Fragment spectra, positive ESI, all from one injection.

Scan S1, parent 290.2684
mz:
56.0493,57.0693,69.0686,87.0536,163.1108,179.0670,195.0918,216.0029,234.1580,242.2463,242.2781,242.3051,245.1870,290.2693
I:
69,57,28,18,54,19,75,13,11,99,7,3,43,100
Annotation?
Ion formula C16H36NO3+; adduct and structure open. A better scan would help confirm this. Retention 399 s.

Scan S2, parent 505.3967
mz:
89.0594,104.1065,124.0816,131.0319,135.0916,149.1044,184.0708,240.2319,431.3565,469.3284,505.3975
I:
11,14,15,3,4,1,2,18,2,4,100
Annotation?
Low-mass fragments fit 135.0916 C8H11N2+, 104.1065 C5H14NO+, 89.0594 C4H9O2+. No confident formula. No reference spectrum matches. Retention 397 s.

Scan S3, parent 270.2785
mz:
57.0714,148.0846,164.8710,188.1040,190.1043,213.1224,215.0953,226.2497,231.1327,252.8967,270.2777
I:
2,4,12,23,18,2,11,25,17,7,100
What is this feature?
Tentative composition C17H36NO+. A better scan would help confirm this. Retention 398 s.

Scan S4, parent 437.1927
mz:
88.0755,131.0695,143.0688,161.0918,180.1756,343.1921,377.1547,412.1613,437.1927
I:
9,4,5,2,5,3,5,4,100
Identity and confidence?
Tentative composition C24H30NaO6+. A better scan would help confirm this. Retention 404 s.

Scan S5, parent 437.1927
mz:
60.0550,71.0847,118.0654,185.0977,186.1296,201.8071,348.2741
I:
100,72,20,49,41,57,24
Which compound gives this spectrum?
Tentative composition C24H30NaO6+. A better scan would help confirm this. Some main peaks are unassigned, so the spectrum may be mixed. Retention 391 s.

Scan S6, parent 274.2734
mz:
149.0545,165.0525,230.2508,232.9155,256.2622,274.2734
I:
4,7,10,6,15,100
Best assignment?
Precursor loses H2O to 256.2622. Ion formula C16H36NO2+; adduct and structure open. Retention 399 s.

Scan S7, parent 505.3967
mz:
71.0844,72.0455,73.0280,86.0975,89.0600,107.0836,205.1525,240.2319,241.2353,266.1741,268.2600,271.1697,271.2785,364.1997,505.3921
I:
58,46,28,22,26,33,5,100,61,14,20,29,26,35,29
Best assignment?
Low-mass fragments fit 89.0600 C4H9O2+, 73.0280 C3H5O2+. No confident formula. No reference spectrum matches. Retention 397 s.

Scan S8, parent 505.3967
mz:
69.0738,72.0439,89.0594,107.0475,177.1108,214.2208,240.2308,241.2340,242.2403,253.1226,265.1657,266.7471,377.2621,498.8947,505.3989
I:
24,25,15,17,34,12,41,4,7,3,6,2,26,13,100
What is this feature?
Low-mass fragments fit 89.0594 C4H9O2+, 72.0439 C3H6NO+. No confident formula. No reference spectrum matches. Retention 391 s.

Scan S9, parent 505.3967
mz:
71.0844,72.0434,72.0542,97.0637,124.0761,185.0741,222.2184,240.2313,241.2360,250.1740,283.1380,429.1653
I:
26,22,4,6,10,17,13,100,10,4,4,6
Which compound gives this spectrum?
Low-mass fragments fit 124.0761 C7H10NO+, 72.0434 C3H6NO+. No confident formula. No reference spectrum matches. Retention 404 s.

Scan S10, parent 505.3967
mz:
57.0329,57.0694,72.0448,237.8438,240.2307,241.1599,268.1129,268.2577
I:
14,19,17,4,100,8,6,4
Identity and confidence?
Low-mass fragments fit 72.0448 C3H6NO+, 57.0694 C4H9+, 57.0329 C3H5O+. No confident formula. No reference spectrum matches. Retention 397 s.

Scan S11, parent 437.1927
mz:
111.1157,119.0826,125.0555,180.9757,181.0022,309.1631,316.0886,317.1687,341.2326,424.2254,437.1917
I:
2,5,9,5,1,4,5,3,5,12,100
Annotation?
Tentative composition C24H30NaO6+. A better scan would help confirm this. Retention 395 s.

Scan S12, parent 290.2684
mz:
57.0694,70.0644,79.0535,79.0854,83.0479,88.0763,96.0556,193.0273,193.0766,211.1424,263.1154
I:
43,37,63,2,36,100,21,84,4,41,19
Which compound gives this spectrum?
Fragment formulas: 88.0763 C4H10NO+, 79.0535 C6H7+. Tentative composition C16H36NO3+. Retention 399 s.
Possible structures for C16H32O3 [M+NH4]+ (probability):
- 16-hydroxypalmitic acid, O=C(O)CCCCCCCCCCCCCCCO, p=0.30
- hexadecaneperoxoic acid, CCCCCCCCCCCCCCCC(=O)OO, p=0.05
- none of these, p=0.65

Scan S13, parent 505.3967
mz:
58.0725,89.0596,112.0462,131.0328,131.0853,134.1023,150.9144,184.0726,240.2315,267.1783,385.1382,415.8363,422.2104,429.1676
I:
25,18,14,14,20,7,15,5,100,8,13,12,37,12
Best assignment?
Low-mass fragments fit 131.0853 C10H11+, 89.0596 C4H9O2+. No confident formula. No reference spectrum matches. Retention 402 s.

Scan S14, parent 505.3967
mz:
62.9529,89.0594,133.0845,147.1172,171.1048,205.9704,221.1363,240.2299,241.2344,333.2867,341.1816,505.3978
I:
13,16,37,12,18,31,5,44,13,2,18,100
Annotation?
Low-mass fragments fit 147.1172 C11H15+, 89.0594 C4H9O2+. No confident formula. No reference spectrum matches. Retention 397 s.

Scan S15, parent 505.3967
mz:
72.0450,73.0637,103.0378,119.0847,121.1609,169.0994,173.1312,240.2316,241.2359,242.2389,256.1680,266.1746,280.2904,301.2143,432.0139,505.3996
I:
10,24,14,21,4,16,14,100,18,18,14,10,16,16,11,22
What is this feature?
Low-mass fragments fit 119.0847 C9H11+, 72.0450 C3H6NO+. No confident formula. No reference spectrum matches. Retention 394 s.

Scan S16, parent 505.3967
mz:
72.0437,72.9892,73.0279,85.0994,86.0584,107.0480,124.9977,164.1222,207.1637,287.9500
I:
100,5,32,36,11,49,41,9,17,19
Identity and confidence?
Low-mass fragments fit 73.0279 C3H5O2+, 72.0437 C3H6NO+. No confident formula. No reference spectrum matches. Retention 390 s.

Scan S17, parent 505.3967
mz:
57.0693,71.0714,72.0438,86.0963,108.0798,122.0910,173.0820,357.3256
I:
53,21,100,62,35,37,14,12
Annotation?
Low-mass fragments fit 86.0963 C5H12N+, 72.0438 C3H6NO+, 57.0693 C4H9+. No confident formula. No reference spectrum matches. Retention 393 s.

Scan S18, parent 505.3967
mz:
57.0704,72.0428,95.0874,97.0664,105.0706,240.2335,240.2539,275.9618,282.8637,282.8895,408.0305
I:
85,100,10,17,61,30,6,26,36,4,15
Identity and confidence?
Low-mass fragments fit 105.0706 C8H9+, 57.0704 C4H9+. No confident formula. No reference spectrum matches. Retention 398 s.

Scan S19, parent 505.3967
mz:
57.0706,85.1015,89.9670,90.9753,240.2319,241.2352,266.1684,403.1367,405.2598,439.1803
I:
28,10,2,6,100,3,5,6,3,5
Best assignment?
Low-mass fragments fit 85.1015 C6H13+, 57.0706 C4H9+. No confident formula. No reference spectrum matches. Retention 389 s.

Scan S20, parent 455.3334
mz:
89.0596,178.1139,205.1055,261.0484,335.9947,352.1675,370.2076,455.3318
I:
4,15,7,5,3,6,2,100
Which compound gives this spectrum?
Tentative composition C24H48NaO6+. A better scan would help confirm this. Retention 401 s.

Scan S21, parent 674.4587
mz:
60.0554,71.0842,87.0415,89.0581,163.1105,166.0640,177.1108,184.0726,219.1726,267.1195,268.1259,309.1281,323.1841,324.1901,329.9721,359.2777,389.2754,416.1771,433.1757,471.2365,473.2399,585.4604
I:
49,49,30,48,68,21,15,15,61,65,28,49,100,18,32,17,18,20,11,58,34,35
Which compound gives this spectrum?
Tentative composition C39H64NO8+. A better scan would help confirm this. Retention 406 s.

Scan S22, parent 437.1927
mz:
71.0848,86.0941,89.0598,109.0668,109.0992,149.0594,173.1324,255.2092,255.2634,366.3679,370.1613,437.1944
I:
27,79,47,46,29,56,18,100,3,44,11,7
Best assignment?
Tentative composition C24H30NaO6+. A better scan would help confirm this. Retention 389 s.

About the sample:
Organism or sample type: Tunicata
Instrument: 6545 Q-TOF LC/MS
Study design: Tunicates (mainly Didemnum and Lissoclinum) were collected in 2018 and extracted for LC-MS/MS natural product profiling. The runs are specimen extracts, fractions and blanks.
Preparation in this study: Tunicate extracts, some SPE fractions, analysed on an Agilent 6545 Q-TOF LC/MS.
Material: tunicate
Method: Agilent 6545 Q-TOF LC/MS
Title: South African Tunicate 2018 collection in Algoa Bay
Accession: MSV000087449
